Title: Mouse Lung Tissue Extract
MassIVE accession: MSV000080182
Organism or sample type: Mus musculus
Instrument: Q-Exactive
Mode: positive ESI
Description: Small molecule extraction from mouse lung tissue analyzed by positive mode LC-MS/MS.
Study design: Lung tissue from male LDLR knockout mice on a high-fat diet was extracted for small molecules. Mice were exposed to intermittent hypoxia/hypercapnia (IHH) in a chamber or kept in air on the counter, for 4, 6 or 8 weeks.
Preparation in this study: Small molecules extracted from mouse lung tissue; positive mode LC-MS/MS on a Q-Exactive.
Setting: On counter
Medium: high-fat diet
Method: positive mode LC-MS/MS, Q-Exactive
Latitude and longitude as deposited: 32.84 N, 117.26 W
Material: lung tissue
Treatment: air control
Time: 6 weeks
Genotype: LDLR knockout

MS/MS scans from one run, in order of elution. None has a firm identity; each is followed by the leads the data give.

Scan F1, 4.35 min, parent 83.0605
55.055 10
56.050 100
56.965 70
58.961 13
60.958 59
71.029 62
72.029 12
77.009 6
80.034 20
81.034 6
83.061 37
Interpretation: Ion formula probably C4H7N2+. A better scan would help confirm this. Much of the strong signal is not assigned to this ion.

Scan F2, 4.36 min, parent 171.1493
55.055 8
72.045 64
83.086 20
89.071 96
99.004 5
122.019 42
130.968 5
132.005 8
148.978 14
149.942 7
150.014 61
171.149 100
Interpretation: Tentatively 3-Cyclohexyl-1,1-dimethylurea, CN(C)C(=O)NC1CCCCC1 (C9H18N2O, [M+H]+). (p = 0.62).
Candidates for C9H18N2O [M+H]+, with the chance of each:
- 3-Cyclohexyl-1,1-dimethylurea, CN(C)C(=O)NC1CCCCC1: 62%
- not listed: 38%
Fragment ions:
- m/z 55.055 C4H7+
- m/z 72.045 C3H6NO+ loss of C6H13N
- m/z 83.086 C6H11+ loss of C3H8N2O
- m/z 89.071 C3H9N2O+ loss of C6H10
- m/z 171.149 C9H19N2O+ precursor

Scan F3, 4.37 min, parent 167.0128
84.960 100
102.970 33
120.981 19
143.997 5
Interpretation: Likely inorganic or metal-containing ion. (p = 0.80)

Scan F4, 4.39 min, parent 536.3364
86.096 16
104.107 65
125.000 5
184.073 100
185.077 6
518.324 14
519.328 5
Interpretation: Tentatively the lipid LPC 18:2;O (C26H50NO8P, [M+H]+). (p = 0.95).
Fragment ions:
- m/z 86.096 C5H12N+
- m/z 104.107 C5H14NO+
- m/z 125.000 C2H6O4P+
- m/z 184.073 C5H15NO4P+
- m/z 518.324 C26H49NO7P+ loss of H2O

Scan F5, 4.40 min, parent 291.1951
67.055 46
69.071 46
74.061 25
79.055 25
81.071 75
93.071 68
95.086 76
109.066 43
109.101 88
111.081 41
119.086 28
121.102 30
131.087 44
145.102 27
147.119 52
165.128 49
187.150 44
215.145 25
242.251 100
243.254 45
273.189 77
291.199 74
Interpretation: Composition C18H27O3+; not identified further. (p = 0.98).
Fragment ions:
- m/z 67.055 C5H7+
- m/z 69.071 C5H9+
- m/z 79.055 C6H7+
- m/z 81.071 C6H9+
- m/z 93.071 C7H9+
- m/z 95.086 C7H11+
- m/z 109.066 C7H9O+
- m/z 109.101 C8H13+
- m/z 111.081 C7H11O+
- m/z 119.086 C9H11+
- m/z 121.102 C9H13+
- m/z 145.102 C11H13+
- m/z 165.128 C11H17O+
- m/z 291.199 C18H27O3+ precursor

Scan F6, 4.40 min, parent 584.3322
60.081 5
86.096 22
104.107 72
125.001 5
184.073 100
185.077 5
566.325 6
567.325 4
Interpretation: Tentatively the lipid LPC 22:6;O (C30H50NO8P, [M+H]+). (p = 0.59).
Fragment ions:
- m/z 60.081 C3H10N+
- m/z 86.096 C5H12N+
- m/z 104.107 C5H14NO+
- m/z 184.073 C5H15NO4P+
- m/z 566.325 C30H49NO7P+ loss of H2O

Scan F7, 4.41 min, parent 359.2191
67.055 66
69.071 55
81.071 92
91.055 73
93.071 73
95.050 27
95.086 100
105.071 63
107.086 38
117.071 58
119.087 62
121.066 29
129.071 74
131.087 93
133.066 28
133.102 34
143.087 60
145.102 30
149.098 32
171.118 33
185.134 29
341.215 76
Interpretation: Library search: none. Formula: undetermined. Fragments with one fitting formula: 145.102 C11H13+, 133.102 C10H13+, 121.066 C8H9O+, 107.086 C8H11+, 105.071 C8H9+, 95.086 C7H11+, 95.050 C6H7O+, 93.071 C7H9+, 91.055 C7H7+, 81.071 C6H9+, 69.071 C5H9+, 67.055 C5H7+.

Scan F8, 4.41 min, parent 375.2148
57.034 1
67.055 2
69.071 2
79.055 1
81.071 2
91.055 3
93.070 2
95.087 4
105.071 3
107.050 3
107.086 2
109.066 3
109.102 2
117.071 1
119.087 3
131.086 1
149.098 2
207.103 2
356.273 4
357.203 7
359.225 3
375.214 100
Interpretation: Ion formula probably C22H31O5+. (p = 0.66).
Fragment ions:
- m/z 57.034 C3H5O+
- m/z 67.055 C5H7+
- m/z 69.071 C5H9+
- m/z 79.055 C6H7+
- m/z 81.071 C6H9+
- m/z 91.055 C7H7+
- m/z 93.070 C7H9+
- m/z 95.087 C7H11+
- m/z 105.071 C8H9+
- m/z 107.050 C7H7O+
- m/z 107.086 C8H11+
- m/z 109.066 C7H9O+
- m/z 109.102 C8H13+
- m/z 117.071 C9H9+
- m/z 131.086 C10H11+
- m/z 375.214 C22H31O5+ precursor

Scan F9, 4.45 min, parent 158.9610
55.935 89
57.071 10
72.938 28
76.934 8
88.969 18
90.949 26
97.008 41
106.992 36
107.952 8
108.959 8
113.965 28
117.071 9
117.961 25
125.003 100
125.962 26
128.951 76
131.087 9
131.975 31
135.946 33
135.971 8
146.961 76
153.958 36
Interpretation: Likely inorganic or metal-containing ion. (p = 0.80)

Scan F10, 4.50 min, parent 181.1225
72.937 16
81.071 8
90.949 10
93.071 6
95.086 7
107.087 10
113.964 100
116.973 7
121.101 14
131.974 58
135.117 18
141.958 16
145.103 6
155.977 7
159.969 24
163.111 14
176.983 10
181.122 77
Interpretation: Composition C11H17O2+; not identified further. Much of the strong signal is not assigned to this ion.

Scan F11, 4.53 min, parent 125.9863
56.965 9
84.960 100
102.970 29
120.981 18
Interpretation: Likely calcium adduct ion: CaC3H4NO2+. (p = 0.65)

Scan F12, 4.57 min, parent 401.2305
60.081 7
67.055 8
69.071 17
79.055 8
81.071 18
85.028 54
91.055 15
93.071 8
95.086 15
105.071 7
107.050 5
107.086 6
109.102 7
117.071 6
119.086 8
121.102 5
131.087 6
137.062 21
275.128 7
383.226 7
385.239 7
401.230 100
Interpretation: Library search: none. Formula: undetermined. Fragments with one fitting formula: 121.102 C9H13+, 119.086 C9H11+, 117.071 C9H9+, 109.102 C8H13+, 107.086 C8H11+, 107.050 C7H7O+, 105.071 C8H9+, 95.086 C7H11+, 93.071 C7H9+, 91.055 C7H7+, 85.028 C4H5O2+, 81.071 C6H9+, 79.055 C6H7+, 69.071 C5H9+, 67.055 C5H7+, 60.081 C3H10N+.

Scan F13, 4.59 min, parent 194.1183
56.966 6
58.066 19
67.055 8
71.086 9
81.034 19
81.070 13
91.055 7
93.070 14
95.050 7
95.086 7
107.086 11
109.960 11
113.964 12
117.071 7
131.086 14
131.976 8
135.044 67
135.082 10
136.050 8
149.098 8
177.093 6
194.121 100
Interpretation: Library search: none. Formula candidates: C11H16NO2+ (score 0.35, explains 66%). Neutral losses: C3H9N to 135.044. Fragments with one fitting formula: 131.086 C10H11+, 107.086 C8H11+, 95.086 C7H11+, 95.050 C6H7O+, 93.070 C7H9+, 91.055 C7H7+, 81.070 C6H9+, 71.086 C5H11+, 67.055 C5H7+, 58.066 C3H8N+.

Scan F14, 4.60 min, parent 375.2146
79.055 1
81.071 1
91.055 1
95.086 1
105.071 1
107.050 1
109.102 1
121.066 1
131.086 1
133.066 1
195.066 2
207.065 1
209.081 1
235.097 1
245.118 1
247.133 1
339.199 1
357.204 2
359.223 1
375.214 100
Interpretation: Ion formula probably C22H31O5+. (p = 0.71).
Fragment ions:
- m/z 79.055 C6H7+
- m/z 81.071 C6H9+
- m/z 91.055 C7H7+
- m/z 95.086 C7H11+
- m/z 105.071 C8H9+
- m/z 107.050 C7H7O+
- m/z 109.102 C8H13+
- m/z 131.086 C10H11+
- m/z 195.066 C10H11O4+
- m/z 207.065 C11H11O4+
- m/z 209.081 C11H13O4+
- m/z 235.097 C13H15O4+
- m/z 245.118 C15H17O3+
- m/z 247.133 C15H19O3+
- m/z 357.204 C22H29O4+ loss of H2O
- m/z 375.214 C22H31O5+ precursor

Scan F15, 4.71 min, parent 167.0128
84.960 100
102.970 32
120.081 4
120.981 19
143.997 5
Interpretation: Likely inorganic or metal-containing ion. (p = 0.80)

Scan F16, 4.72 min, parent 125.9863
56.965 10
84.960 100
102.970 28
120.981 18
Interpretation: Likely calcium adduct ion: CaC3H4NO2+. (p = 0.65)

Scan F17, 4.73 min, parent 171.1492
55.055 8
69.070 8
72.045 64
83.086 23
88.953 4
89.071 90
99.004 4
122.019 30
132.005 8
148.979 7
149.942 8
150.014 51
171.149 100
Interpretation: Tentatively 3-Cyclohexyl-1,1-dimethylurea, CN(C)C(=O)NC1CCCCC1 (C9H18N2O, [M+H]+). (p = 0.62).
Candidates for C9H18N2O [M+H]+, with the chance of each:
- 3-Cyclohexyl-1,1-dimethylurea, CN(C)C(=O)NC1CCCCC1: 62%
- not listed: 38%
Fragment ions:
- m/z 55.055 C4H7+
- m/z 69.070 C5H9+
- m/z 72.045 C3H6NO+ loss of C6H13N
- m/z 83.086 C6H11+ loss of C3H8N2O
- m/z 89.071 C3H9N2O+ loss of C6H10
- m/z 171.149 C9H19N2O+ precursor

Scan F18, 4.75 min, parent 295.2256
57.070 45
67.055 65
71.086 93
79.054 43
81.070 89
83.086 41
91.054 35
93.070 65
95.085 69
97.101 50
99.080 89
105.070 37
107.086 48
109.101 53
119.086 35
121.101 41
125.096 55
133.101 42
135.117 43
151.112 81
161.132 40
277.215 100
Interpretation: Tentatively the lipid FA 18:3;O (C18H30O3, [M+H]+). (p = 0.54).
Fragment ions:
- m/z 57.070 C4H9+
- m/z 67.055 C5H7+
- m/z 71.086 C5H11+
- m/z 79.054 C6H7+
- m/z 81.070 C6H9+
- m/z 83.086 C6H11+
- m/z 91.054 C7H7+
- m/z 93.070 C7H9+
- m/z 95.085 C7H11+
- m/z 97.101 C7H13+
- m/z 99.080 C6H11O+
- m/z 105.070 C8H9+
- m/z 107.086 C8H11+
- m/z 109.101 C8H13+
- m/z 119.086 C9H11+
- m/z 121.101 C9H13+
- m/z 125.096 C8H13O+
- m/z 133.101 C10H13+
- m/z 135.117 C10H15+
- m/z 151.112 C10H15O+
- m/z 161.132 C12H17+
- m/z 277.215 C18H29O2+ loss of H2O

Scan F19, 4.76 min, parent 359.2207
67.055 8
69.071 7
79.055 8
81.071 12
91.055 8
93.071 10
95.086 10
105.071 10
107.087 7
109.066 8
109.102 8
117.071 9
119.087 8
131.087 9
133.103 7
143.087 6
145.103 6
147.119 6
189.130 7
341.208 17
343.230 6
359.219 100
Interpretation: Ion formula probably C22H31O4+. (p = 0.84).
Candidates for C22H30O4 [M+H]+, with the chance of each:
- Canrenoic acid, CC12CCC(=O)C=C1C=CC1C2CCC2(C)C1CCC2(O)CCC(=O)O: 28%
- not listed: 72%
Fragment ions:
- m/z 67.055 C5H7+
- m/z 69.071 C5H9+
- m/z 79.055 C6H7+
- m/z 81.071 C6H9+
- m/z 91.055 C7H7+
- m/z 93.071 C7H9+
- m/z 95.086 C7H11+
- m/z 105.071 C8H9+
- m/z 109.066 C7H9O+
- m/z 117.071 C9H9+
- m/z 359.219 C22H31O4+ precursor

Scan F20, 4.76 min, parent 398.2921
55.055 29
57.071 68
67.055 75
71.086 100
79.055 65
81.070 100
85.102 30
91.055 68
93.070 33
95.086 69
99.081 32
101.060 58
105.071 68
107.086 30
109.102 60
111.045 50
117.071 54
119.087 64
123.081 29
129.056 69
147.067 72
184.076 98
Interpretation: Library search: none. Formula candidates: C22H40NO5+ (score 0.27, explains 95%). Fragments with one fitting formula: 123.081 C8H11O+, 117.071 C9H9+, 111.045 C6H7O2+, 109.102 C8H13+, 107.086 C8H11+, 105.071 C8H9+, 101.060 C5H9O2+, 99.081 C6H11O+, 95.086 C7H11+, 93.070 C7H9+, 91.055 C7H7+, 85.102 C6H13+, 81.070 C6H9+, 79.055 C6H7+, 71.086 C5H11+, 67.055 C5H7+, 57.071 C4H9+, 55.055 C4H7+.

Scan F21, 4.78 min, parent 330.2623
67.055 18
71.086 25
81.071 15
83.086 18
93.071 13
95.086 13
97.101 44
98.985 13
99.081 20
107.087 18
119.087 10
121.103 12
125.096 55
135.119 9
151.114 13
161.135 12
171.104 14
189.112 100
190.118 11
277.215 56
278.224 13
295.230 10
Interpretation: Ion C18H36NO4+, likely [M+NH4]+ of C18H32O4; structure open. A better scan would help confirm this. (p = 0.71).
Fragment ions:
- m/z 67.055 C5H7+
- m/z 71.086 C5H11+
- m/z 81.071 C6H9+
- m/z 83.086 C6H11+
- m/z 93.071 C7H9+
- m/z 95.086 C7H11+
- m/z 97.101 C7H13+
- m/z 99.081 C6H11O+
- m/z 125.096 C8H13O+
- m/z 189.112 C9H17O4+
- m/z 277.215 C18H29O2+ loss of 2 H2O + NH3
- m/z 278.224 C18H30O2+•

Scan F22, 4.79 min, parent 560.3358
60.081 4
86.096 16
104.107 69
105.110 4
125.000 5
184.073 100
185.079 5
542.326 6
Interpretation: Ion formula probably C28H51NO8P+. This ion alone may not settle the call. (p = 0.64).
Fragment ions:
- m/z 60.081 C3H10N+
- m/z 86.096 C5H12N+
- m/z 104.107 C5H14NO+
- m/z 125.000 C2H6O4P+
- m/z 184.073 C5H15NO4P+
- m/z 542.326 C28H49NO7P+ loss of H2O
